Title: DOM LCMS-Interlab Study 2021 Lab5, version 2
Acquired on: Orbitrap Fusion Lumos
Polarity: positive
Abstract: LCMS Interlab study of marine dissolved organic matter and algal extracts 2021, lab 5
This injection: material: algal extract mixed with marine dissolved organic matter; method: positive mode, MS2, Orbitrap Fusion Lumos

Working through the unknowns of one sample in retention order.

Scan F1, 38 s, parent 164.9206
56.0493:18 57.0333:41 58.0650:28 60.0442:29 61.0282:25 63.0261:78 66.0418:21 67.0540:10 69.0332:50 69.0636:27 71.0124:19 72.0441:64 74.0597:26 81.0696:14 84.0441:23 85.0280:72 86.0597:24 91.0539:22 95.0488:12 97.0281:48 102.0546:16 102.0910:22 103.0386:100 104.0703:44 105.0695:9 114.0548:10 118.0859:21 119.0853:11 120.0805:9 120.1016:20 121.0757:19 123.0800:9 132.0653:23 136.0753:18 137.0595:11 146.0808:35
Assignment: Formula: undetermined. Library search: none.

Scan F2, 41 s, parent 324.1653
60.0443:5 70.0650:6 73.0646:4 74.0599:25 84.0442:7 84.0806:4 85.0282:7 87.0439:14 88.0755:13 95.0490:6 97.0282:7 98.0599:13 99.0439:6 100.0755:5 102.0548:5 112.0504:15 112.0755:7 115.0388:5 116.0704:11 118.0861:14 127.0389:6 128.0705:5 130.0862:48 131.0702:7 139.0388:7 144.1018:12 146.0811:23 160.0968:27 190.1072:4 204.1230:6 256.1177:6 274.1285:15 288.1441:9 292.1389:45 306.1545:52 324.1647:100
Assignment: Likely formula C13H25NO8 ([M+H]+, ion C13H26NO8+). This scan alone may not settle the call. (p = 0.92).
Peaks:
  60.0443 C2H6NO+
  70.0650 C4H8N+
  73.0646 C4H9O+
  74.0599 C3H8NO+
  84.0442 C4H6NO+
  84.0806 C5H10N+
  85.0282 C4H5O2+
  87.0439 C4H7O2+
  88.0755 C4H10NO+
  95.0490 C6H7O+
  97.0282 C5H5O2+
  98.0599 C5H8NO+
  99.0439 C5H7O2+
  100.0755 C5H10NO+
  102.0548 C4H8NO2+
  112.0755 C6H10NO+
  115.0388 C5H7O3+
  116.0704 C5H10NO2+
  118.0861 C5H12NO2+
  127.0389 C6H7O3+
  128.0705 C6H10NO2+
  130.0862 C6H12NO2+
  131.0702 C6H11O3+
  139.0388 C7H7O3+
  144.1018 C7H14NO2+
  146.0811 C6H12NO3+
  160.0968 C7H14NO3+
  190.1072 C8H16NO4+
  204.1230 C9H18NO4+
  256.1177 C12H18NO5+ (loss of CH8O3)
  274.1285 C12H20NO6+ (loss of CH6O2)
  288.1441 C13H22NO6+ (loss of 2 H2O)
  292.1389 C12H22NO7+ (loss of CH4O)
  306.1545 C13H24NO7+ (loss of H2O)
  324.1647 C13H26NO8+ precursor

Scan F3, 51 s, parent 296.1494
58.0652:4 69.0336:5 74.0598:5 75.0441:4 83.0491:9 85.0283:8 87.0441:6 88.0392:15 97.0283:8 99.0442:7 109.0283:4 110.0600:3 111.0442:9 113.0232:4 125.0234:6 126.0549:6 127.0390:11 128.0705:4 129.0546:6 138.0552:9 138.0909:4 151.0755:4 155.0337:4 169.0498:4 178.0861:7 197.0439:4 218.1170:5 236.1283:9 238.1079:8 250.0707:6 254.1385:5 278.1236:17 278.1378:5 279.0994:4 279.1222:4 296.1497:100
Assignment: Ion formula probably C15H22NO5+. (p = 0.84).
Peaks:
  58.0652 C3H8N+
  69.0336 C4H5O+
  74.0598 C3H8NO+
  75.0441 C3H7O2+
  83.0491 C5H7O+
  85.0283 C4H5O2+
  87.0441 C4H7O2+
  88.0392 C3H6NO2+
  97.0283 C5H5O2+
  99.0442 C5H7O2+
  109.0283 C6H5O2+
  110.0600 C6H8NO+
  111.0442 C6H7O2+
  113.0232 C5H5O3+
  125.0234 C6H5O3+
  126.0549 C6H8NO2+
  127.0390 C6H7O3+
  128.0705 C6H10NO2+
  129.0546 C6H9O3+
  138.0552 C7H8NO2+
  138.0909 C8H12NO+
  151.0755 C9H11O2+
  155.0337 C7H7O4+
  169.0498 C8H9O4+
  178.0861 C10H12NO2+
  197.0439 C9H9O5+ (loss of C6H13N)
  218.1170 C13H16NO2+ (loss of C2H6O3)
  236.1283 C13H18NO3+ (loss of C2H4O2)
  254.1385 C13H20NO4+ (loss of C2H2O)
  278.1378 C15H20NO4+ (loss of H2O)
  279.1222 C15H19O5+ (loss of NH3)
  296.1497 C15H22NO5+ precursor

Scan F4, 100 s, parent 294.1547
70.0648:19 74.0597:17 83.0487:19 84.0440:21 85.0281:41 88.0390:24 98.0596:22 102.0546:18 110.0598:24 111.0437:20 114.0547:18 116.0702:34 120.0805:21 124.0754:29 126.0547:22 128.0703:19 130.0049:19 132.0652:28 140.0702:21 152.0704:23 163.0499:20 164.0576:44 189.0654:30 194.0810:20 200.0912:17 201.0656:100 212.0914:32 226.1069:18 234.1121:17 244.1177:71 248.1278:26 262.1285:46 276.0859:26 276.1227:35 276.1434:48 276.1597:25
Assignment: Likely formula C12H23NO7 ([M+H]+, ion C12H24NO7+). This scan alone may not settle the call. (p = 0.91).
Peaks:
  70.0648 C4H8N+
  74.0597 C3H8NO+
  83.0487 C5H7O+
  84.0440 C4H6NO+
  85.0281 C4H5O2+
  88.0390 C3H6NO2+
  98.0596 C5H8NO+
  102.0546 C4H8NO2+
  110.0598 C6H8NO+
  111.0437 C6H7O2+
  114.0547 C5H8NO2+
  116.0702 C5H10NO2+
  120.0805 C8H10N+
  124.0754 C7H10NO+
  126.0547 C6H8NO2+
  128.0703 C6H10NO2+
  132.0652 C5H10NO3+
  140.0702 C7H10NO2+
  152.0704 C8H10NO2+
  194.0810 C10H12NO3+
  200.0912 C9H14NO4+ (loss of C3H10O3)
  212.0914 C10H14NO4+ (loss of C2H10O3)
  226.1069 C11H16NO4+ (loss of CH8O3)
  244.1177 C11H18NO5+ (loss of CH6O2)
  262.1285 C11H20NO6+ (loss of CH4O)
  276.1434 C12H22NO6+ (loss of H2O)

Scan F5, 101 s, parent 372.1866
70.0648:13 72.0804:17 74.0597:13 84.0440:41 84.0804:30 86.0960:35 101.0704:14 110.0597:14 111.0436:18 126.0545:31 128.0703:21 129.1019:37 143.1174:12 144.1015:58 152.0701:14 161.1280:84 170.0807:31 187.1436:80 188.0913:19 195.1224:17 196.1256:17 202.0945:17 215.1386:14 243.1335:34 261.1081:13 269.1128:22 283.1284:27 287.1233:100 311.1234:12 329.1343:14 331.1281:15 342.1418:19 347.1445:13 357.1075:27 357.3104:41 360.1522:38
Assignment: By mass alone: 170.0807 C8H12NO3+, 161.1280 C7H17N2O2+, 152.0701 C8H10NO2+, 144.1015 C7H14NO2+, 143.1174 C7H15N2O+, 129.1019 C6H13N2O+, 128.0703 C6H10NO2+, 126.0545 C6H8NO2+, 111.0436 C6H7O2+, 110.0597 C6H8NO+, 101.0704 C4H9N2O+, 86.0960 C5H12N+, 84.0804 C5H10N+, 84.0440 C4H6NO+, 74.0597 C3H8NO+, 72.0804 C4H10N+, 70.0648 C4H8N+. Formula: undetermined. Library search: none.

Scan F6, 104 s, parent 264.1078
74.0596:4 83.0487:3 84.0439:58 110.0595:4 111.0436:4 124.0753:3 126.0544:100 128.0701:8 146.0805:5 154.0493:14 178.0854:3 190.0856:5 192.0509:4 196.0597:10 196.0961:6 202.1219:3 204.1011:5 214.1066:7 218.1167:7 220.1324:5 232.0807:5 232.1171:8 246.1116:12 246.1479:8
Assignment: Likely formula C10H17NO7 ([M+H]+, ion C10H18NO7+). (p = 0.87).
Peaks:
  74.0596 C3H8NO+
  84.0439 C4H6NO+
  110.0595 C6H8NO+
  126.0544 C6H8NO2+
  128.0701 C6H10NO2+
  146.0805 C6H12NO3+
  154.0493 C7H8NO3+
  196.0597 C9H10NO4+ (loss of CH8O3)
  232.0807 C9H14NO6+ (loss of CH4O)

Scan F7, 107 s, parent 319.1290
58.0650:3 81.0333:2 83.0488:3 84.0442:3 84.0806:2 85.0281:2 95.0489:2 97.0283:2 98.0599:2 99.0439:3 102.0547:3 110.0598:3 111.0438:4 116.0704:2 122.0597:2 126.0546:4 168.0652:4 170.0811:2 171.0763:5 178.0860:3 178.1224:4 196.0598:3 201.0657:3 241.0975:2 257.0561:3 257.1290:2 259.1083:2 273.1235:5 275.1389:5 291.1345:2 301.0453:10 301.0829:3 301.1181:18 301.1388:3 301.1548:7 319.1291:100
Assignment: Likely formula C16H18N2O5 ([M+H]+, ion C16H19N2O5+). This scan alone may not settle the call. (p = 0.76).
Peaks:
  58.0650 C3H8N+
  81.0333 C5H5O+
  83.0488 C5H7O+
  84.0442 C4H6NO+
  84.0806 C5H10N+
  85.0281 C4H5O2+
  95.0489 C6H7O+
  97.0283 C5H5O2+
  98.0599 C5H8NO+
  99.0439 C5H7O2+
  102.0547 C4H8NO2+
  110.0598 C6H8NO+
  111.0438 C6H7O2+
  116.0704 C5H10NO2+
  122.0597 C7H8NO+
  126.0546 C6H8NO2+
  168.0652 C8H10NO3+
  170.0811 C8H12NO3+
  171.0763 C7H11N2O3+
  178.0860 C10H12NO2+
  178.1224 C11H16NO+
  196.0598 C9H10NO4+
  201.0657 C11H9N2O2+
  241.0975 C14H13N2O2+ (loss of C2H6O3)
  257.0561 C13H9N2O4+ (loss of C3H10O)
  273.1235 C15H17N2O3+ (loss of CH2O2)
  275.1389 C15H19N2O3+ (loss of CO2)
  301.1181 C16H17N2O4+ (loss of H2O)
  319.1291 C16H19N2O5+ precursor

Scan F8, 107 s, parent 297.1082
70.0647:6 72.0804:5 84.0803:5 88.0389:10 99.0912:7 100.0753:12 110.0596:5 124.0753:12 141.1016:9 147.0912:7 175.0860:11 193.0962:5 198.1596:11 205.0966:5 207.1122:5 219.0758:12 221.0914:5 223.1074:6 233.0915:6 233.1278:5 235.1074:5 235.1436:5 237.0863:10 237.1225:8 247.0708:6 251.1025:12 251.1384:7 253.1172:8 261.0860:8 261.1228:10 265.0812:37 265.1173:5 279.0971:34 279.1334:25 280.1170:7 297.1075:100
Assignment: Likely formula C13H16N2O6 ([M+H]+, ion C13H17N2O6+). (p = 0.84).
Peaks:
  70.0647 C4H8N+
  72.0804 C4H10N+
  84.0803 C5H10N+
  88.0389 C3H6NO2+
  99.0912 C5H11N2+
  100.0753 C5H10NO+
  110.0596 C6H8NO+
  124.0753 C7H10NO+
  141.1016 C7H13N2O+
  147.0912 C9H11N2+
  175.0860 C10H11N2O+
  193.0962 C10H13N2O2+
  205.0966 C11H13N2O2+ (loss of C2H4O4)
  207.1122 C11H15N2O2+ (loss of C2H2O4)
  219.0758 C11H11N2O3+ (loss of C2H6O3)
  221.0914 C11H13N2O3+ (loss of C2H4O3)
  223.1074 C11H15N2O3+ (loss of C2H2O3)
  233.0915 C12H13N2O3+ (loss of CH2O2 + H2O)
  235.1074 C12H15N2O3+ (loss of CH2O3)
  237.0863 C11H13N2O4+ (loss of C2H4O2)
  247.0708 C12H11N2O4+ (loss of CH6O2)
  251.1025 C12H15N2O4+ (loss of CH2O2)
  253.1172 C12H17N2O4+ (loss of CO2)
  261.0860 C13H13N2O4+ (loss of 2 H2O)
  265.0812 C12H13N2O5+ (loss of CH4O)
  279.0971 C13H15N2O5+ (loss of H2O)
  297.1075 C13H17N2O6+ precursor

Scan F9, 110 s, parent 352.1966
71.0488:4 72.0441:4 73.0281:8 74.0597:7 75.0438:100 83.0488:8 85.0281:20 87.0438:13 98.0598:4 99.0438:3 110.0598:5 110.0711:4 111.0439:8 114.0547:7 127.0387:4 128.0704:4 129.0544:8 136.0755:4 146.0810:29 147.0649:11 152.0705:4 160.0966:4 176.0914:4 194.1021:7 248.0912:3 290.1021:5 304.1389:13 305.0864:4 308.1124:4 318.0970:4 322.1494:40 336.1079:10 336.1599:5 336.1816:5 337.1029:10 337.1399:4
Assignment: Ion formula probably C15H30NO8+. (p = 0.72).
Peaks:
  73.0281 C3H5O2+
  75.0438 C3H7O2+
  83.0488 C5H7O+
  85.0281 C4H5O2+
  87.0438 C4H7O2+
  111.0439 C6H7O2+
  127.0387 C6H7O3+
  129.0544 C6H9O3+
  147.0649 C6H11O4+
  152.0705 C8H10NO2+
  160.0966 C7H14NO3+
  194.1021 C7H16NO5+
  304.1389 C13H22NO7+ (loss of C2H8O)
  322.1494 C13H24NO8+ (loss of C2H6)

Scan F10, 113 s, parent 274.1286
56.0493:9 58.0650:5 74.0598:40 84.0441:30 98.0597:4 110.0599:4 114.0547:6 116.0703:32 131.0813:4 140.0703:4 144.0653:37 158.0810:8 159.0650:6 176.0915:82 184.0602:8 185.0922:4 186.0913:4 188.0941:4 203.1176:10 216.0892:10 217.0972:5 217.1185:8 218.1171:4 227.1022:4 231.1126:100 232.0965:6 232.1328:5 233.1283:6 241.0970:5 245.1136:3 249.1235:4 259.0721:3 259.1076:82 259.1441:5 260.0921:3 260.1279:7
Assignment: Ion formula probably C12H20NO6+. (p = 0.56).
Peaks:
  56.0493 C3H6N+
  58.0650 C3H8N+
  74.0598 C3H8NO+
  84.0441 C4H6NO+
  114.0547 C5H8NO2+
  116.0703 C5H10NO2+
  144.0653 C6H10NO3+
  158.0810 C7H12NO3+
  159.0650 C7H11O4+
  176.0915 C7H14NO4+ (loss of C5H6O2)
  184.0602 C8H10NO4+ (loss of C4H10O2)

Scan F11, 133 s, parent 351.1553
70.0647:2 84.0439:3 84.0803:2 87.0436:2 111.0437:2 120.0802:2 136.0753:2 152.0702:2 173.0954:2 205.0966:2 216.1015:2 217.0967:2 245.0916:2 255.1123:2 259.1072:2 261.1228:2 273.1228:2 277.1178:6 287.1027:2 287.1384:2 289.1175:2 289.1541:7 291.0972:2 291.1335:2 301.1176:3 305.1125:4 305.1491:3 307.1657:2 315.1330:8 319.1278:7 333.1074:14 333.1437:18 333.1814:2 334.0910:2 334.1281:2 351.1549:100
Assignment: Likely formula C17H22N2O6 ([M+H]+, ion C17H23N2O6+). (p = 0.77).
Peaks:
  70.0647 C4H8N+
  84.0439 C4H6NO+
  84.0803 C5H10N+
  87.0436 C4H7O2+
  111.0437 C6H7O2+
  120.0802 C8H10N+
  136.0753 C8H10NO+
  152.0702 C8H10NO2+
  173.0954 C12H13O+
  205.0966 C11H13N2O2+
  216.1015 C13H14NO2+
  217.0967 C12H13N2O2+
  245.0916 C13H13N2O3+
  255.1123 C15H15N2O2+ (loss of C2H8O4)
  259.1072 C14H15N2O3+ (loss of C3H8O3)
  261.1228 C14H17N2O3+ (loss of C3H6O3)
  273.1228 C15H17N2O3+ (loss of C2H6O3)
  277.1178 C14H17N2O4+ (loss of C3H6O2)
  287.1027 C15H15N2O4+ (loss of C2H8O2)
  287.1384 C16H19N2O3+ (loss of CH2O2 + H2O)
  289.1175 C15H17N2O4+ (loss of C2H6O2)
  289.1541 C16H21N2O3+ (loss of CH2O3)
  291.0972 C14H15N2O5+ (loss of C3H8O)
  291.1335 C15H19N2O4+ (loss of C2H4O2)
  301.1176 C16H17N2O4+ (loss of CH6O2)
  305.1125 C15H17N2O5+ (loss of C2H6O)
  305.1491 C16H21N2O4+ (loss of CH2O2)
  315.1330 C17H19N2O4+ (loss of 2 H2O)
  319.1278 C16H19N2O5+ (loss of CH4O)
  333.1437 C17H21N2O5+ (loss of H2O)
  334.1281 C17H20NO6+ (loss of NH3)
  351.1549 C17H23N2O6+ precursor

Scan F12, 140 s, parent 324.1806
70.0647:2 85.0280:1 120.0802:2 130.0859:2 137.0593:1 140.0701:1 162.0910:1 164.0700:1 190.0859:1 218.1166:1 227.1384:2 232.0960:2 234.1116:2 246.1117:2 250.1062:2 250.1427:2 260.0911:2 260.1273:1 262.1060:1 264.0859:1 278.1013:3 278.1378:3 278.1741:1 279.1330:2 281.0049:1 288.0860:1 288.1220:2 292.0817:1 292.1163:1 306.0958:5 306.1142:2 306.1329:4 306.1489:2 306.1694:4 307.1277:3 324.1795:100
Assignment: Ion formula probably C17H26NO5+. (p = 0.57).
Peaks:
  70.0647 C4H8N+
  85.0280 C4H5O2+
  120.0802 C8H10N+
  130.0859 C6H12NO2+
  137.0593 C8H9O2+
  140.0701 C7H10NO2+
  162.0910 C10H12NO+
  164.0700 C9H10NO2+
  190.0859 C11H12NO2+
  218.1166 C13H16NO2+
  234.1116 C13H16NO3+ (loss of C4H10O2)
  246.1117 C14H16NO3+ (loss of C3H10O2)
  250.1062 C13H16NO4+ (loss of C4H10O)
  250.1427 C14H20NO3+ (loss of C3H6O2)
  260.1273 C15H18NO3+ (loss of C2H8O2)
  262.1060 C14H16NO4+ (loss of C3H10O)
  278.1378 C15H20NO4+ (loss of C2H6O)
  278.1741 C16H24NO3+ (loss of CH2O2)
  306.1694 C17H24NO4+ (loss of H2O)
  324.1795 C17H26NO5+ precursor

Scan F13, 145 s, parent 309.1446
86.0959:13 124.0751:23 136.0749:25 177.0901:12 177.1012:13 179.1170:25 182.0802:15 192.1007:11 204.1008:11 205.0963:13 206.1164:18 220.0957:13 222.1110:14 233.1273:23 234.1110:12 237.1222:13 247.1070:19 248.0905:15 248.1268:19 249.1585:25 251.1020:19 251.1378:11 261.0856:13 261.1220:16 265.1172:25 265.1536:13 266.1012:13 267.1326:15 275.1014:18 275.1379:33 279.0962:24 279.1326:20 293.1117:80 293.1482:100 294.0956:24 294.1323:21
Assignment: Ion formula probably C15H21N2O5+. (p = 0.72).
Peaks:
  86.0959 C5H12N+
  124.0751 C7H10NO+
  136.0749 C8H10NO+
  177.0901 C11H13O2+
  177.1012 C10H13N2O+
  179.1170 C10H15N2O+
  182.0802 C9H12NO3+
  192.1007 C11H14NO2+
  204.1008 C12H14NO2+
  205.0963 C11H13N2O2+
  206.1164 C12H16NO2+
  220.0957 C12H14NO3+ (loss of C3H7NO2)
  222.1110 C12H16NO3+ (loss of C3H5NO2)
  233.1273 C13H17N2O2+ (loss of C2H4O3)
  234.1110 C13H16NO3+ (loss of C2H5NO2)
  237.1222 C12H17N2O3+ (loss of C3H4O2)
  247.1070 C13H15N2O3+ (loss of C2H6O2)
  248.0905 C13H14NO4+ (loss of C2H7NO)
  248.1268 C14H18NO3+ (loss of CH3NO2)
  251.1020 C12H15N2O4+ (loss of C3H6O)
  251.1378 C13H19N2O3+ (loss of C2H2O2)
  261.0856 C13H13N2O4+ (loss of C2H8O)
  261.1220 C14H17N2O3+ (loss of CH4O2)
  265.1172 C13H17N2O4+ (loss of C2H4O)
  265.1536 C14H21N2O3+ (loss of CO2)
  266.1012 C13H16NO5+ (loss of C2H5N)
  267.1326 C13H19N2O4+ (loss of C2H2O)
  275.1014 C14H15N2O4+ (loss of CH6O)
  279.0962 C13H15N2O5+ (loss of C2H6)
  279.1326 C14H19N2O4+ (loss of CH2O)
  293.1117 C14H17N2O5+ (loss of CH4)

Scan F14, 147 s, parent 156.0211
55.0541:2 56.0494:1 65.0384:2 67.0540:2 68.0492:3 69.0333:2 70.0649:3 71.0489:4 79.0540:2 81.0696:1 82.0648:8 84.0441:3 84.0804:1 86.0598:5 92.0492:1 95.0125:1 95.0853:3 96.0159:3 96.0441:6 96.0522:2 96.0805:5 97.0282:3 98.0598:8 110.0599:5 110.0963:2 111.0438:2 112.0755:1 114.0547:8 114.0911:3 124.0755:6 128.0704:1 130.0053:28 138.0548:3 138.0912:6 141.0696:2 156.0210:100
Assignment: By mass alone: 96.0441 C5H6NO+, 92.0492 C6H6N+, 79.0540 C6H7+, 69.0333 C4H5O+, 68.0492 C4H6N+, 67.0540 C5H7+, 65.0384 C5H5+, 56.0494 C3H6N+, 55.0541 C4H7+. Formula: undetermined. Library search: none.

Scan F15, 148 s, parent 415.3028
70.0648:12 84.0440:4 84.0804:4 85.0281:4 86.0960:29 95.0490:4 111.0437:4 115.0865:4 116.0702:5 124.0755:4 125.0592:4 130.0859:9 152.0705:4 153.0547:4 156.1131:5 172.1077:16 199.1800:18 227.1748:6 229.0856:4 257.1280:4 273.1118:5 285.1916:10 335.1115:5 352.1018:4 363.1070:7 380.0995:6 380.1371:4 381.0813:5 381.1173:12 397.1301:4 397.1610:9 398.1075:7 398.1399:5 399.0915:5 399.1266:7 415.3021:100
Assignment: By mass alone: 172.1077 C7H14N3O2+, 156.1131 C7H14N3O+, 153.0547 C8H9O3+, 152.0705 C8H10NO2+, 130.0859 C6H12NO2+, 125.0592 C7H9O2+, 124.0755 C7H10NO+, 116.0702 C5H10NO2+, 115.0865 C5H11N2O+, 111.0437 C6H7O2+, 95.0490 C6H7O+, 86.0960 C5H12N+, 85.0281 C4H5O2+, 84.0804 C5H10N+, 84.0440 C4H6NO+, 70.0648 C4H8N+. Formula candidates: C19H39N6O4+, score 0.18. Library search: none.
